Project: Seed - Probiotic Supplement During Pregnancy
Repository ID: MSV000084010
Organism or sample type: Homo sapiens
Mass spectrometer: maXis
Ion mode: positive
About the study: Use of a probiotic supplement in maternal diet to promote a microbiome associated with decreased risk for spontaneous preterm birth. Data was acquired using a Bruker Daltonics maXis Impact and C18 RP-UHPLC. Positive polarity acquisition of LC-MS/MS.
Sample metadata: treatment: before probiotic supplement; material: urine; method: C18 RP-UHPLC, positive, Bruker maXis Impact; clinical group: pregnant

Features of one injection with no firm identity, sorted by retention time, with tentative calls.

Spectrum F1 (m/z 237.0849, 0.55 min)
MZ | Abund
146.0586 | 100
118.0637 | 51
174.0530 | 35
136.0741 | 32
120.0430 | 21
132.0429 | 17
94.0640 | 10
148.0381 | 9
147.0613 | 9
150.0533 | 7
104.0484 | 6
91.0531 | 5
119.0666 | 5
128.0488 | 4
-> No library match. No confident formula. Fragments with one fitting formula: 104.0484 C7H6N+, 94.0640 C6H8N+.

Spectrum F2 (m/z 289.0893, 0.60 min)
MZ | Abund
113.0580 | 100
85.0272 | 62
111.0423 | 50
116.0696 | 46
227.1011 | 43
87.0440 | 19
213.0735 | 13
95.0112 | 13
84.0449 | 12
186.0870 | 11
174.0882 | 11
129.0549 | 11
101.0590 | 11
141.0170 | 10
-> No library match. No confident formula. Neutral losses: C6H8O6 to 113.0580. Fragments with one fitting formula: 129.0549 C6H9O3+, 116.0696 C5H10NO2+, 87.0440 C4H7O2+, 84.0449 C4H6NO+.

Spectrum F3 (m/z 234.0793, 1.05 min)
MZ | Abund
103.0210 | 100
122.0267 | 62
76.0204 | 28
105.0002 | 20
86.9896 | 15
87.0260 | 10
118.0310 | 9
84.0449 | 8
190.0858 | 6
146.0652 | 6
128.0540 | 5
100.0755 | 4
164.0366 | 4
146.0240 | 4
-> Likely formula C9H15NO4S ([M+H]+, ion C9H16NO4S+). Confidence 0.87.
Candidates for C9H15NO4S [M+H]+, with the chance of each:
- 2-acetamido-3-(3-oxobutylsulfanyl)propanoic acid, CC(=O)CCSCC(NC(C)=O)C(=O)O, p=0.27
- CC(=O)NC(CSC(C)CC=O)C(=O)O (in silico), p=0.04
- something else, p=0.69
Peaks:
- 164.0366 C5H10NO3S+ (loss of C4H6O)
- 122.0267 C3H8NO2S+ (loss of C6H8O2)
- 118.0310 C4H8NOS+ (loss of C5H8O3)
- 105.0002 C3H5O2S+ (loss of C6H11NO2)
- 103.0210 C4H7OS+ (loss of C5H9NO3)
- 100.0755 C5H10NO+ (loss of C4H6O3S)
- 87.0260 C4H7S+ (loss of C5H9NO4)
- 86.9896 C3H3OS+ (loss of C6H13NO3)
- 84.0449 C4H6NO+ (loss of C5H10O3S)
- 76.0204 C2H6NS+ (loss of C7H10O4)

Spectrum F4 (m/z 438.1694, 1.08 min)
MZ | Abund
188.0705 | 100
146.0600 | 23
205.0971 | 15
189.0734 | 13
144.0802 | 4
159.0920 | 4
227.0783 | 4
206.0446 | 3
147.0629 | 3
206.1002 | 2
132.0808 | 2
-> Likely formula C20H27N3O6S ([M+H]+, ion C20H28N3O6S+). Likely class: Carboxylic acids and derivatives. Confidence 0.79.
Peaks:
- 205.0971 C11H13N2O2+
- 188.0705 C11H10NO2+
- 159.0920 C10H11N2+
- 146.0600 C9H8NO+
- 144.0802 C10H10N+

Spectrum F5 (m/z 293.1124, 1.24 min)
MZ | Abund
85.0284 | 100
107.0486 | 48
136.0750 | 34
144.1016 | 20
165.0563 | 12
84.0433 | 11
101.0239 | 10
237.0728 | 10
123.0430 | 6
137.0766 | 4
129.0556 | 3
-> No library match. Candidate ion formulas, none certain: C14H17N2O5+ (score 0.70, explains 85%). If right, neutral C14H16N2O5, [M+H]+. If C14H17N2O5+: assigned ions: 136.0750 C8H10NO+, 123.0430 C7H7O2+, 107.0486 C7H7O+, 101.0239 C4H5O3+, 85.0284 C4H5O2+, 84.0433 C4H6NO+.

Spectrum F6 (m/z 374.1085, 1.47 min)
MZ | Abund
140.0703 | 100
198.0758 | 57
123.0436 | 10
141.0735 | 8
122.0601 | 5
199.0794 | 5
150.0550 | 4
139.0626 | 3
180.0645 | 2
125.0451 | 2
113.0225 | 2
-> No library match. Candidate ion formulas, none certain: C16H24NO5S2+ (score 0.13, explains 97%). Neutral losses: C6H8O6 to 198.0758.

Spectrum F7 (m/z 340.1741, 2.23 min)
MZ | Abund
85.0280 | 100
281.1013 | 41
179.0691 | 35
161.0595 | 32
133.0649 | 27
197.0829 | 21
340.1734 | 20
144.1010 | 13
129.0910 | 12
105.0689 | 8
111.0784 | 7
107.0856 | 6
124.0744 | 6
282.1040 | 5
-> Tentatively the lipid CAR 10:4;O2 (C17H25NO6, [M+H]+). Confidence 0.50.
Peaks:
- 340.1734 C17H26NO6+ (precursor)
- 281.1013 C14H17O6+ (loss of C3H9N)
- 179.0691 C10H11O3+ (loss of C7H15NO3)
- 161.0595 C10H9O2+ (loss of C7H17NO4)
- 144.1010 C7H14NO2+ (loss of C10H12O4)
- 133.0649 C9H9O+
- 129.0910 C7H13O2+
- 107.0856 C8H11+
- 105.0689 C8H9+
- 85.0280 C4H5O2+

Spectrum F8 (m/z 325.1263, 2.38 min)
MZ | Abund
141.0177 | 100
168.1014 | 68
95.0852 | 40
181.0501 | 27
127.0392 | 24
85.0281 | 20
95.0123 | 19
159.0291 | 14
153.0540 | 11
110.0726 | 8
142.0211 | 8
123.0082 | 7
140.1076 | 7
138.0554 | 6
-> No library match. No confident formula. Fragments with one fitting formula: 138.0554 C7H8NO2+, 127.0392 C6H7O3+, 95.0852 C7H11+, 95.0123 C5H3O2+, 85.0281 C4H5O2+.

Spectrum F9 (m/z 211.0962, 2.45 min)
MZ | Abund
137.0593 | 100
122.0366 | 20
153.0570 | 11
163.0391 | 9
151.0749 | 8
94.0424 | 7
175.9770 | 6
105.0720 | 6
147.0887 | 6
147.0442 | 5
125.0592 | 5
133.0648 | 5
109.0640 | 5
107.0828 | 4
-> Likely formula C11H14O4 ([M+H]+, ion C11H15O4+). Confidence 0.83.
Candidates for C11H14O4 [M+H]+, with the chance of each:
- COC(=O)CCc1ccc(O)c(OC)c1, p=0.49
- something else, p=0.51
Peaks:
- 163.0391 C9H7O3+ (loss of C2H8O)
- 151.0749 C9H11O2+ (loss of C2H4O2)
- 147.0442 C9H7O2+ (loss of C2H8O2)
- 137.0593 C8H9O2+ (loss of C3H6O2)
- 133.0648 C9H9O+ (loss of C2H6O3)
- 125.0592 C7H9O2+ (loss of C4H6O2)
- 122.0366 C7H6O2+•
- 109.0640 C7H9O+ (loss of C4H6O3)

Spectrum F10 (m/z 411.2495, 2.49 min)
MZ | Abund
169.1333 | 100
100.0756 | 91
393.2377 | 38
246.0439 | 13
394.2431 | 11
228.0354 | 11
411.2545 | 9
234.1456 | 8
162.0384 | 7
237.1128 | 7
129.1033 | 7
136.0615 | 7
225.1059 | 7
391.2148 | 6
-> Tentative composition C21H35N2O6+. Confidence 0.53.
Peaks:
- 393.2377 C21H33N2O5+ (loss of H2O)
- 237.1128 C13H17O4+ (loss of C8H18N2O2)
- 169.1333 C9H17N2O+
- 162.0384 C5H8NO5+
- 100.0756 C5H10NO+

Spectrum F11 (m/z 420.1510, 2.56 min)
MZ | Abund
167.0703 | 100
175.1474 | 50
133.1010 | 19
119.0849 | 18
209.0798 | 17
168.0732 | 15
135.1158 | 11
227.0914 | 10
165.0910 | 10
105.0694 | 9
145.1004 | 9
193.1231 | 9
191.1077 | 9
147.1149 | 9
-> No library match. No confident formula. Fragments with one fitting formula: 145.1004 C11H13+, 135.1158 C10H15+, 133.1010 C10H13+, 119.0849 C9H11+, 105.0694 C8H9+.

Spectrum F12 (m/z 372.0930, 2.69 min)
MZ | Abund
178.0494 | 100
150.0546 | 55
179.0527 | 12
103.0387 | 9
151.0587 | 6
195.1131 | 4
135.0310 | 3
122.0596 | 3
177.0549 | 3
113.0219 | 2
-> [M+H]+ of C15H17NO10; a weak lead is COc1ccc2c(c1)OC(OC1OC(C(=O)O)C(O)C(O)C1O)C(=O)N2 or something close to it. Confidence 0.51.
Candidates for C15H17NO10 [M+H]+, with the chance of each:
- COc1ccc2c(c1)OC(OC1OC(C(=O)O)C(O)C(O)C1O)C(=O)N2, p=0.51
- something else, p=0.49
Peaks:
- 178.0494 C9H8NO3+ (loss of C6H10O7)
- 150.0546 C8H8NO2+
- 103.0387 C4H7O3+

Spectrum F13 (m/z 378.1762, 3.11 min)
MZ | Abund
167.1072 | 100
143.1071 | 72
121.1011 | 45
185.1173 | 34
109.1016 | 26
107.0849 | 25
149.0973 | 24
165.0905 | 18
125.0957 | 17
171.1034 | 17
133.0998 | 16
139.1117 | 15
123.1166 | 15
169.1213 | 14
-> Tentative composition C16H28NO9+. Confidence 0.53.
Peaks:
- 185.1173 C10H17O3+ (loss of C6H11NO6)
- 171.1034 C12H13N+•
- 169.1213 C10H17O2+
- 167.1072 C10H15O2+
- 165.0905 C10H13O2+
- 143.1071 C8H15O2+
- 139.1117 C9H15O+
- 125.0957 C8H13O+
- 123.1166 C9H15+
- 121.1011 C9H13+
- 109.1016 C8H13+
- 107.0849 C8H11+

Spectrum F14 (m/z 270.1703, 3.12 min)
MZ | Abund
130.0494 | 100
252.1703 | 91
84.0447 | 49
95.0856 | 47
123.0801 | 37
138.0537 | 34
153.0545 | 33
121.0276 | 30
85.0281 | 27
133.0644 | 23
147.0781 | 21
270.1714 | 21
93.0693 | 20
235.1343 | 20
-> Tentative composition C14H24NO4+. Confidence 0.57.
Peaks:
- 270.1714 C14H24NO4+ (precursor)
- 153.0545 C8H9O3+ (loss of C6H15NO)
- 138.0537 C7H8NO2+ (loss of C7H16O2)
- 133.0644 C9H9O+ (loss of C5H15NO3)
- 130.0494 C5H8NO3+ (loss of C9H16O)
- 123.0801 C8H11O+ (loss of C6H13NO3)
- 121.0276 C7H5O2+ (loss of C7H19NO2)
- 95.0856 C7H11+ (loss of C7H13NO4)
- 93.0693 C7H9+ (loss of C7H15NO4)
- 85.0281 C4H5O2+ (loss of C10H19NO2)
- 84.0447 C4H6NO+ (loss of C10H18O3)

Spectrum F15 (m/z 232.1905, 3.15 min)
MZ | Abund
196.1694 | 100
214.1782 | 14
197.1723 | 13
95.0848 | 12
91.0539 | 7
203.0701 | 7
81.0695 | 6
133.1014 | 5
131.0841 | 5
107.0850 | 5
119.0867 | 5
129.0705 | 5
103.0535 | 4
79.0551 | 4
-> Likely formula C12H25NO3 ([M+H]+, ion C12H26NO3+). Confidence 0.89.
Peaks:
- 196.1694 C12H22NO+ (loss of 2 H2O)
- 133.1014 C10H13+ (loss of C2H13NO3)
- 107.0850 C8H11+ (loss of C4H15NO3)
- 103.0535 C8H7+ (loss of C4H19NO3)
- 95.0848 C7H11+ (loss of C5H15NO3)
- 91.0539 C7H7+ (loss of C5H19NO3)
- 81.0695 C6H9+ (loss of C6H17NO3)

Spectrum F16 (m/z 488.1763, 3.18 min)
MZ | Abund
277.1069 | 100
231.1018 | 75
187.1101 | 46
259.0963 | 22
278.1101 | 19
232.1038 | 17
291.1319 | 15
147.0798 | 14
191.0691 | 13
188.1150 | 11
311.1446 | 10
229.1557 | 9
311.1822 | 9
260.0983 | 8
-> Likely formula C21H26O12 ([M+NH4]+, ion C21H30NO12+). Confidence 0.90.
Peaks:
- 277.1069 C15H17O5+
- 259.0963 C15H15O4+
- 231.1018 C14H15O3+
- 191.0691 C11H11O3+
- 147.0798 C10H11O+

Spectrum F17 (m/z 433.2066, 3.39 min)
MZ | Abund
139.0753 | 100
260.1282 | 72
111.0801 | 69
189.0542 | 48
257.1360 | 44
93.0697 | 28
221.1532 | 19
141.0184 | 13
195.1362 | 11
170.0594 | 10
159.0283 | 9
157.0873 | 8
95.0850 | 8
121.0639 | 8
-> Tentative composition C20H33O10+. Confidence 0.55.
Peaks:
- 221.1532 C14H21O2+
- 189.0542 C11H9O3+
- 159.0283 C6H7O5+
- 141.0184 C6H5O4+
- 139.0753 C8H11O2+
- 121.0639 C8H9O+
- 111.0801 C7H11O+
- 95.0850 C7H11+
- 93.0697 C7H9+

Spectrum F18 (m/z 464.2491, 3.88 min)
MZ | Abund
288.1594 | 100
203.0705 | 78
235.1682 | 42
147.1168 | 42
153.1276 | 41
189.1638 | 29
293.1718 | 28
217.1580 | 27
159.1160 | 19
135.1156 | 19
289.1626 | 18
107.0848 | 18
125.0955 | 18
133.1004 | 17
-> Tentative composition C21H38NO10+. This ion alone may not settle the call. Confidence 0.60.
Peaks:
- 235.1682 C15H23O2+
- 217.1580 C15H21O+
- 203.0705 C12H11O3+
- 189.1638 C14H21+
- 159.1160 C12H15+
- 153.1276 C10H17O+
- 147.1168 C11H15+
- 135.1156 C10H15+
- 133.1004 C10H13+
- 125.0955 C8H13O+
- 107.0848 C8H11+

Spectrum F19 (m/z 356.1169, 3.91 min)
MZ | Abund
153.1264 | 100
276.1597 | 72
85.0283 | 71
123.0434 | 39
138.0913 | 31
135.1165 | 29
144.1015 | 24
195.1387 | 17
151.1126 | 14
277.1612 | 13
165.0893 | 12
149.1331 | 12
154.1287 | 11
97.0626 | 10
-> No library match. No confident formula. Neutral losses: SO3 to 276.1597. Fragments with one fitting formula: 138.0913 C8H12NO+, 135.1165 C10H15+, 85.0283 C4H5O2+.

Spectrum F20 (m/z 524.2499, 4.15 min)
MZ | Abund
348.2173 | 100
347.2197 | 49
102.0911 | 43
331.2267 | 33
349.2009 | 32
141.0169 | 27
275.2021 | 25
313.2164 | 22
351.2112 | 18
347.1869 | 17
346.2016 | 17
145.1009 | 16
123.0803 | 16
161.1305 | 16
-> Tentative composition C26H38NO10+. A better scan would help confirm this. Confidence 0.72.
Peaks:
- 349.2009 C20H29O5+ (loss of C6H9NO5)
- 348.2173 C20H30NO4+ (loss of C6H8O6)
- 347.2197 C21H31O4+ (loss of C5H7NO6)
- 347.1869 C23H25NO2+•
- 346.2016 C20H28NO4+ (loss of C6H10O6)
- 331.2267 C21H31O3+ (loss of C5H7NO7)
- 313.2164 C21H29O2+
- 145.1009 C11H13+
- 141.0169 C6H5O4+
- 123.0803 C8H11O+
- 102.0911 C5H12NO+

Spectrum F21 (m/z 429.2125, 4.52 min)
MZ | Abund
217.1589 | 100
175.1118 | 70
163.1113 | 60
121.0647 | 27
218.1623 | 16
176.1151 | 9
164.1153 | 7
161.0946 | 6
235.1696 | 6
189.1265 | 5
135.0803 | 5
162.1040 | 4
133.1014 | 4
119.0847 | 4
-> Likely formula C21H32O9 ([M+H]+, ion C21H33O9+). Confidence 0.86.
Peaks:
- 235.1696 C15H23O2+ (loss of C6H10O7)
- 217.1589 C15H21O+
- 189.1265 C13H17O+
- 175.1118 C12H15O+
- 163.1113 C11H15O+
- 135.0803 C9H11O+
- 133.1014 C10H13+
- 121.0647 C8H9O+

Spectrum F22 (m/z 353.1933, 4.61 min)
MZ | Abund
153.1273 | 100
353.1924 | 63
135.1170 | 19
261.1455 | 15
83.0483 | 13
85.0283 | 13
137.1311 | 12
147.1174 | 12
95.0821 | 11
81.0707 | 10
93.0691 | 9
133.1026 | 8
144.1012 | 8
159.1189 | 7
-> Tentative composition C17H30NaO6+. Confidence 0.76.
Peaks:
- 353.1924 C17H30NaO6+ (precursor)
- 261.1455 C14H22NaO3+ (loss of C3H8O3)
- 153.1273 C10H17O+
- 147.1174 C11H15+
- 135.1170 C10H15+
- 93.0691 C7H9+
- 85.0283 C4H5O2+
- 83.0483 C5H7O+

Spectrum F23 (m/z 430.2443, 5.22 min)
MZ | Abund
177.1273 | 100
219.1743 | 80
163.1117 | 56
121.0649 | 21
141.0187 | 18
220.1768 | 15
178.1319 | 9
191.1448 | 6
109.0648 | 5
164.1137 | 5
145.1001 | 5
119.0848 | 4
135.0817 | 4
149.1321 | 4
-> Tentative composition C21H36NO8+. The call may need more than this one scan. Confidence 0.55.
Peaks:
- 219.1743 C15H23O+
- 177.1273 C12H17O+
- 163.1117 C11H15O+
- 145.1001 C11H13+
- 141.0187 C6H5O4+
- 121.0649 C8H9O+
- 119.0848 C9H11+
- 109.0648 C7H9O+

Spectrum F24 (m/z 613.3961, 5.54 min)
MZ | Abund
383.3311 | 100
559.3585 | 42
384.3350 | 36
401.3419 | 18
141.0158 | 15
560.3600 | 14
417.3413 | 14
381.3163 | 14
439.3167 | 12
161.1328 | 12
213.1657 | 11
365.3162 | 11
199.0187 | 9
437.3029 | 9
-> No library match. No confident formula. Fragments with one fitting formula: 161.1328 C12H17+.
